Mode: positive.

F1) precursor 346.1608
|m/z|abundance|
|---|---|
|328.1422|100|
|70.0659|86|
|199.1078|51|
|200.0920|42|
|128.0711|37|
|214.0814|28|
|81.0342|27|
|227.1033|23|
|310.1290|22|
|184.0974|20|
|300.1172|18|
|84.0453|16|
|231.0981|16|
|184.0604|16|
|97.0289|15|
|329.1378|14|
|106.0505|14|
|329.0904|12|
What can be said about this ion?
Small ions: 128.0711 C6H10NO2+, 106.0505 C3H8NO3+, 97.0289 C5H5O2+, 84.0453 C4H6NO+, 81.0342 C5H5O+, 70.0659 C4H8N+. Often a marker: 84.0453 (glutamate or glutamine fragment), 70.0659 (proline immonium); isomers are possible. Eluted at 3.2 min.

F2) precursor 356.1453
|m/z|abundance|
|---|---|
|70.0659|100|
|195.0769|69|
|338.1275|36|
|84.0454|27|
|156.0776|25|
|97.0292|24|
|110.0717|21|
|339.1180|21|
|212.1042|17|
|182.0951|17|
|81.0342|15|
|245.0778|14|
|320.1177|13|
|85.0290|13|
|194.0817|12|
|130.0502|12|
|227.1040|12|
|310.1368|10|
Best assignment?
Neutral losses: C5H7NO3 to 227.1040. Small ions: 156.0776 C6H10N3O2+, 130.0502 C5H8NO3+, 110.0717 C5H8N3+, 97.0292 C5H5O2+, 85.0290 C4H5O2+, 81.0342 C5H5O+, 70.0659 C4H8N+. Often a marker: 110.0717 (histidine immonium), 70.0659 (proline immonium); isomers are possible. Eluted at 3.2 min.

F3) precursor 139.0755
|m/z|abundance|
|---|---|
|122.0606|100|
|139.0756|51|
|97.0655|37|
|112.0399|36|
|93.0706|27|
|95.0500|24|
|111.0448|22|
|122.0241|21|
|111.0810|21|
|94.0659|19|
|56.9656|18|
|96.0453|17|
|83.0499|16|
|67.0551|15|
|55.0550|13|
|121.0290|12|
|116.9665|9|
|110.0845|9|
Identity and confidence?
The ion is C8H11O2+. Eluted at 3.2 min.

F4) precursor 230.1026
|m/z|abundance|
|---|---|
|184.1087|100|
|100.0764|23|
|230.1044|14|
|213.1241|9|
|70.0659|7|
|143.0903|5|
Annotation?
Best ion formula, uncertain: C10H16NO5+. This ion alone may not settle the call. Eluted at 3.2 min.

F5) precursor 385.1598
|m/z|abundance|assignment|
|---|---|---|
|97.0291|100|C5H5O2+|
|84.0452|54|C4H6NO+|
|337.1024|44||
|367.1106|40||
|192.0660|31|C10H10NO3+ (C7H15NO5 lost)|
|162.0558|27|C9H8NO2+|
|226.0718|26|C10H12NO5+ (C7H13NO3 lost)|
|130.0506|25|C5H8NO3+|
|147.0768|22|C5H11N2O3+|
|127.0398|21|C6H7O3+|
|345.0168|20||
|180.0664|20|C9H10NO3+|
|208.0615|17|C10H10NO4+ (C7H15NO4 lost)|
|349.1027|17||
|256.1296|16||
|291.0978|16||
|241.0827|15|C10H13N2O5+ (C7H12O3 lost)|
|81.0344|14|C5H5O+|
What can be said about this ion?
Best ion formula, uncertain: C17H25N2O8+. This ion alone may not settle the call. Estimated probability 0.74. Eluted at 3.2 min.

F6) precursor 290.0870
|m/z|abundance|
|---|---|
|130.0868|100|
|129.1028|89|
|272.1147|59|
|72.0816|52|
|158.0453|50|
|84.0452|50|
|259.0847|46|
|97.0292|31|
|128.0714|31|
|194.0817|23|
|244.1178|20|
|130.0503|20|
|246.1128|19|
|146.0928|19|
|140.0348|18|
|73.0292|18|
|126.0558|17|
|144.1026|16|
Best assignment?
Neutral losses: C5H8O4 to 158.0453. Small ions: 158.0453 C6H8NO4+, 144.1026 C7H14NO2+, 140.0348 C6H6NO3+, 130.0868 C6H12NO2+, 130.0503 C5H8NO3+, 128.0714 C6H10NO2+, 126.0558 C6H8NO2+, 97.0292 C5H5O2+, 84.0452 C4H6NO+, 73.0292 C3H5O2+, 72.0816 C4H10N+. Often a marker: 84.0452 (glutamate or glutamine fragment); isomers are possible. Eluted at 3.2 min.

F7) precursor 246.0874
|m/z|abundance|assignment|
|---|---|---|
|126.0555|100|C6H8NO2+ (C6H4N2O lost)|
|168.0661|60|C8H10NO3+ (C4H2N2 lost)|
|174.1031|46|C10H12N3+ (C2O3 lost)|
|84.0452|38|C4H6NO+ (C8H6N2O2 lost)|
|202.0979|22|C11H12N3O+ (CO2 lost)|
|228.0878|21||
|138.0555|19|C7H8NO2+ (C5H4N2O lost)|
|200.0918|17||
|81.0343|15|C5H5O+ (C7H7N3O2 lost)|
|108.0450|14|C6H6NO+ (C6H6N2O2 lost)|
|72.0816|12||
|223.0400|11||
|205.0293|11||
|228.1271|9||
|186.0764|9||
|98.0608|9|C5H8NO+ (C7H4N2O2 lost)|
|199.0185|9||
|97.0291|8|C5H5O2+ (C7H7N3O lost)|
What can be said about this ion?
Best ion formula, uncertain: C12H12N3O3+. Estimated probability 0.72. Eluted at 3.2 min.

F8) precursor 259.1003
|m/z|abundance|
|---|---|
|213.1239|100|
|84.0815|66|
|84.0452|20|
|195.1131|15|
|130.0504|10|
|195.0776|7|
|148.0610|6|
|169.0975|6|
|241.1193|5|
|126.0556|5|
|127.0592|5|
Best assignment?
Small ions: 148.0610 C5H10NO4+, 130.0504 C5H8NO3+. Eluted at 3.2 min.

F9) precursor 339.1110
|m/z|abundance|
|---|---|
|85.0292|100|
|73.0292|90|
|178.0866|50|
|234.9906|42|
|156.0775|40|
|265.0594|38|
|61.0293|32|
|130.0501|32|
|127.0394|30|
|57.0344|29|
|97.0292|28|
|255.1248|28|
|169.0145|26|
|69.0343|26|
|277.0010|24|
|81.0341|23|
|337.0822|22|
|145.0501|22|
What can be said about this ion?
Small ions: 156.0775 C6H10N3O2+, 145.0501 C6H9O4+, 130.0501 C5H8NO3+, 127.0394 C6H7O3+, 97.0292 C5H5O2+, 85.0292 C4H5O2+, 81.0341 C5H5O+, 73.0292 C3H5O2+, 69.0343 C4H5O+. Eluted at 3.2 min.

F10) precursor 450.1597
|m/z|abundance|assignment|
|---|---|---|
|126.0556|100|C6H8NO2+|
|85.0292|18|C4H5O2+|
|108.0451|18|C6H6NO+|
|145.0501|10|C6H9O4+|
|288.1076|9||
|127.0396|8|C6H7O3+|
|146.0816|7|C6H12NO3+|
|97.0291|5|C5H5O2+|
|432.1494|4||
|366.1235|4||
Annotation?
Ion C18H28NO12+, likely [M+H]+ of C18H27NO12; structure open. Estimated probability 0.86. Eluted at 3.2 min.

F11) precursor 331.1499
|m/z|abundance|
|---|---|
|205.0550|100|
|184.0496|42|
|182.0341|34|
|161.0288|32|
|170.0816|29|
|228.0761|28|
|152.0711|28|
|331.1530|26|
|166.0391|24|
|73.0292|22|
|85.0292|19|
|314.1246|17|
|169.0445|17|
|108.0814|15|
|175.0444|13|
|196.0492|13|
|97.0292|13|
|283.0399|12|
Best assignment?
The ion is C14H23N2O7+. A better scan would help confirm this. Eluted at 3.2 min.

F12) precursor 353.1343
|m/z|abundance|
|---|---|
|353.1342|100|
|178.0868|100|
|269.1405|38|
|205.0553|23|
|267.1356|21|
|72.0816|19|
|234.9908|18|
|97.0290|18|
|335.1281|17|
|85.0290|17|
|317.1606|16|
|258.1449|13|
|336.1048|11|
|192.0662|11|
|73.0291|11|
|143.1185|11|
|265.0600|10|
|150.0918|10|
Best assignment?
Candidate ion formulas, none certain: C16H21N2O7+, score 0.81. The first would be C16H20N2O7 as [M+H]+. Assuming C16H21N2O7+: main product ions: 269.1405 C14H21O5+, 267.1356 C13H19N2O4+, 192.0662 C10H10NO3+, 178.0868 C10H12NO2+, 150.0918 C9H12NO+, 143.1185 C7H15N2O+, 97.0290 C5H5O2+, 85.0290 C4H5O2+, 73.0291 C3H5O2+, 72.0816 C4H10N+. Neutral losses: C3H2O3 to 267.1356. Eluted at 3.2 min.

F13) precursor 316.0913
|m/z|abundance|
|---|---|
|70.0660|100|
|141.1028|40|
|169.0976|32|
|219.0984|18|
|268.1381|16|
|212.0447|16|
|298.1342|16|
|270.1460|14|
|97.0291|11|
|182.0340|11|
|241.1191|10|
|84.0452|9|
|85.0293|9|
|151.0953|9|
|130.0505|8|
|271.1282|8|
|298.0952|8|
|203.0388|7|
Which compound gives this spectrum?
Small ions: 169.0976 C8H13N2O2+, 141.1028 C7H13N2O+, 130.0505 C5H8NO3+, 97.0291 C5H5O2+, 85.0293 C4H5O2+, 84.0452 C4H6NO+, 70.0660 C4H8N+. Often a marker: 70.0660 (proline immonium); isomers are possible. Eluted at 3.2 min.

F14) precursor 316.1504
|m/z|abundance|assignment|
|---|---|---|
|70.0659|100|C4H8N+|
|316.1467|45||
|141.1027|43|C7H13N2O+ (C6H9NO5 lost)|
|169.0977|31|C8H13N2O2+ (C5H9NO4 lost)|
|219.0982|19|C8H15N2O5+ (C5H7NO lost)|
|212.0447|18|C8H8N2O5+•|
|268.1379|17||
|271.1290|16||
|97.0291|15|C5H5O2+|
|270.1451|15||
|142.0868|14|C7H12NO2+ (C6H10N2O4 lost)|
|298.1317|14||
|182.0338|13|C7H6N2O4+•|
|151.0953|11||
|85.0292|11|C4H5O2+|
|241.1190|10|C11H17N2O4+ (C2H5NO2 lost)|
|84.0452|10|C4H6NO+|
|130.0502|8|C5H8NO3+ (C8H14N2O3 lost)|
Identity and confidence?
Tentatively Pro-Ala-Glu, CC(NC(=O)C1CCCN1)C(=O)NC(CCC(=O)O)C(=O)O or a related isomer (C13H21N3O6, [M+H]+). Estimated probability 0.51. Eluted at 3.2 min.
Ranked candidates for C13H21N3O6 [M+H]+: Pro-Ala-Glu, CC(NC(=O)C1CCCN1)C(=O)NC(CCC(=O)O)C(=O)O, p=0.18; other, p=0.82

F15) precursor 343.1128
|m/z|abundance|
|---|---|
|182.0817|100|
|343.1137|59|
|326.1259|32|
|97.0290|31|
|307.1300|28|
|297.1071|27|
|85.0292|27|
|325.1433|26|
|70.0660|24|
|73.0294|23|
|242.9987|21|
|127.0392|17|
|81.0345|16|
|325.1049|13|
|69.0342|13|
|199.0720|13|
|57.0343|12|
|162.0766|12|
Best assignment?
Neutral losses: H2O to 325.1049. Small ions: 162.0766 C6H12NO4+, 127.0392 C6H7O3+, 97.0290 C5H5O2+, 85.0292 C4H5O2+, 69.0342 C4H5O+. Eluted at 3.2 min.

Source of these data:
Source given for the study: cereal vinegar sediment (food)
Mass spectrometer: Q Exactive HF-X
Preparation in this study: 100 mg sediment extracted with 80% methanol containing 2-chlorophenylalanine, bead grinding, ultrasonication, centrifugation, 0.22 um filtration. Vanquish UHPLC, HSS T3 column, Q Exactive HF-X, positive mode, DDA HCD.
Extract: 80% methanol
Method: positive mode, HSS T3, Q Exactive HF-X
Material: cereal vinegar sediment
Title: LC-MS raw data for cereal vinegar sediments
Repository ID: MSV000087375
